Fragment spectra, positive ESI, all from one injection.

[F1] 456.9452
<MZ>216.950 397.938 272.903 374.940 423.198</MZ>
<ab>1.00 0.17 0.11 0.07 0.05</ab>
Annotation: Reads as inorganic or metal-containing ion. Observed at 30 s.

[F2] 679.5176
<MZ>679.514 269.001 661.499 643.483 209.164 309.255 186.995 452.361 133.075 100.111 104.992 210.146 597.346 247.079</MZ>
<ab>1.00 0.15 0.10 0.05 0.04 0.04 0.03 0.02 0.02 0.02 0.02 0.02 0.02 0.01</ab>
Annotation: Precursor loses H2O to 661.499. Fragments with one fitting formula: 133.075 C8H9N2+. No formula scored well. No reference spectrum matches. Observed at 45 s.

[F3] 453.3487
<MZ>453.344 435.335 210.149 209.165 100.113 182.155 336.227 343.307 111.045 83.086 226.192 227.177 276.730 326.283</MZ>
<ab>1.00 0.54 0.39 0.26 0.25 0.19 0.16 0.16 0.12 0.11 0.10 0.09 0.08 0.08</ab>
<assignment>"precursor" "" "C12H20NO2+" "C12H21N2O+" "C6H14N+" "" "C18H30N3O3+" "" "C6H7O2+" "C6H11+" "" "" "" "C23H36N+"</assignment>
Annotation: Composition C24H45N4O4+; not identified further. Class: Lactams. Observed at 52 s.

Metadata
Instrument: 6560 Q-TOF LC/MS
Study design: Untargeted LC-HRMS lipidomics platform applied to zebrafish liver tissue.
Sample metadata: run type: pooled QC
Study: Lipidomics of zebrafish liver tissues
Tags: lipidomics
